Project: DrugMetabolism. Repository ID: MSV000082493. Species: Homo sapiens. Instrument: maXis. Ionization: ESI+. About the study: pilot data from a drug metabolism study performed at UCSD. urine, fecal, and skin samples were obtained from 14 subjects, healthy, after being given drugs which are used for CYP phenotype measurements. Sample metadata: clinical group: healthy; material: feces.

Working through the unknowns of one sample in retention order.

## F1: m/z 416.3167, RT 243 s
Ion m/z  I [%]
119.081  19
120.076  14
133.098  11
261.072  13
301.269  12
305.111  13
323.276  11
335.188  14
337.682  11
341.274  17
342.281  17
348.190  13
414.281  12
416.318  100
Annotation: Ion formula probably C26H42NO3+. This scan alone may not settle the call.

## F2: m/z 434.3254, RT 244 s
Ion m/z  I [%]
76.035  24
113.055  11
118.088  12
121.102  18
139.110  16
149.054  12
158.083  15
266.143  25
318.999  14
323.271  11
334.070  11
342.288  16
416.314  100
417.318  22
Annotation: Tentatively Glycolithocholic acid, CC(CCC(=O)NCC(=O)O)C1CCC2C3CCC4CC(O)CCC4(C)C3CCC12C or a related isomer (C26H43NO4, [M+H]+).

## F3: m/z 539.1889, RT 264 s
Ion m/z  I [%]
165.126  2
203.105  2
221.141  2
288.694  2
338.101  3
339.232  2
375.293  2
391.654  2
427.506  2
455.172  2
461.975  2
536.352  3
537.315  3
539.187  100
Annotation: Ion formula probably C27H32NaO10+. This ion alone may not settle the call.

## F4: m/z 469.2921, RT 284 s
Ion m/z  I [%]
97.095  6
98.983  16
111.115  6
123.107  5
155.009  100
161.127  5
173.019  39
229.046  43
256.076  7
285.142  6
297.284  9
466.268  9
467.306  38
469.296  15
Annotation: Ion formula probably C22H46O8P+. Confidence 0.55.
Peak formulas, by exact mass: 98.983 H4O4P+; 111.115 C8H15+; 155.009 C3H8O5P+; 173.019 C3H10O6P+; 229.046 C6H14O7P+; 285.142 C11H26O6P+ (loss of C11H20O2)

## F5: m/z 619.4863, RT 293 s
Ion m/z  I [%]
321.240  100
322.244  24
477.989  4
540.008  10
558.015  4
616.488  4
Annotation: Ion formula probably C36H68NaO6+. Confidence 0.82.

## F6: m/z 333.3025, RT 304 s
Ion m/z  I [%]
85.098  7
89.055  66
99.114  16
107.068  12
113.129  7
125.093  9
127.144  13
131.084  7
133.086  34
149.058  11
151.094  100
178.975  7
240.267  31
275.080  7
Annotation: Ion formula probably C19H41O4+. This scan alone may not settle the call.

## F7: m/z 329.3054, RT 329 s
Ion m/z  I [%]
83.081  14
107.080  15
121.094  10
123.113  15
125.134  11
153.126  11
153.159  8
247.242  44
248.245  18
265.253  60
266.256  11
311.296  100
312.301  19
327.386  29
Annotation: Ion formula probably C20H41O3+. This ion alone may not settle the call.

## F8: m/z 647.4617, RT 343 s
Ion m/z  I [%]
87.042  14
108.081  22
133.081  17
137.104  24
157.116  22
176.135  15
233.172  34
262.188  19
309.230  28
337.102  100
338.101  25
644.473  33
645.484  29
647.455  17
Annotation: Small ions: 108.081 C7H10N+, 87.042 C4H7O2+.

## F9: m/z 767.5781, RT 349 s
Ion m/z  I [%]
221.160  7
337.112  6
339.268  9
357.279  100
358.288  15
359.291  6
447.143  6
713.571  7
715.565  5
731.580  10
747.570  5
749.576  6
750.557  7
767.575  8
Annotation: Ion C48H79O7+, likely [M+H]+ of C48H78O7; structure open. Confidence 0.81.
Peak formulas, by exact mass: 339.268 C24H35O+; 357.279 C24H37O2+; 713.571 C45H77O6+ (loss of C3H2O); 749.576 C48H77O6+ (loss of H2O); 767.575 C48H79O7+ precursor
Chance of each structure for C48H78O7 [M+H]+: CC(CCC(=O)OC1CCC2(C)C(C1)CC(O)C1C2CCC2(C)C(C(C)CCC(=O)O)CCC12)C1CCC2C3C(O)CC4CC(O)CCC4(C)C3CCC12C: 15%; CC(CCC(=O)OC1CCC2(C)C(CCC3C2CC(O)C2(C)C(C(C)CCC(=O)O)CCC32)C1)C1CCC2C3CCC4CC(O)CCC4(C)C3CC(O)C12C: 9%; CC(CCC(=O)O)C1CCC2C3C(O)CC4CC(OC(=O)CCC(C)C5CCC6C7CCC8CC(O)CCC8(C)C7CC(O)C56C)CCC4(C)C3CCC12C: 5%; CC(CCC(=O)OC1CCC2(C)C(CCC3C2CC(O)C2(C)C(C(C)CCC(=O)O)CCC32)C1)C1CCC2C3C(O)CC4CC(O)CCC4(C)C3CCC12C: 4%; none of these: 67%

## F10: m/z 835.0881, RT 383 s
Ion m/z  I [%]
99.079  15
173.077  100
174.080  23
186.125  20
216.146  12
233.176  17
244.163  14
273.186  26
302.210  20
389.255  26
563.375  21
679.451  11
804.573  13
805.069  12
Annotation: Losses from the precursor: CH2O to 805.069.

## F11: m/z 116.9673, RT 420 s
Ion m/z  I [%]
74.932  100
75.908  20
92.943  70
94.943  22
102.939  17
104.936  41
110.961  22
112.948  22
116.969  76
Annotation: Likely inorganic or metal-containing ion. Confidence 0.80.

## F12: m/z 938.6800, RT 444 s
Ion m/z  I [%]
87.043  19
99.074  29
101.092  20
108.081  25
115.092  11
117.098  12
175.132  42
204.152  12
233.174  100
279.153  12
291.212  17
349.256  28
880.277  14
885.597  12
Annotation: Small ions: 108.081 C7H10N+, 87.043 C4H7O2+.
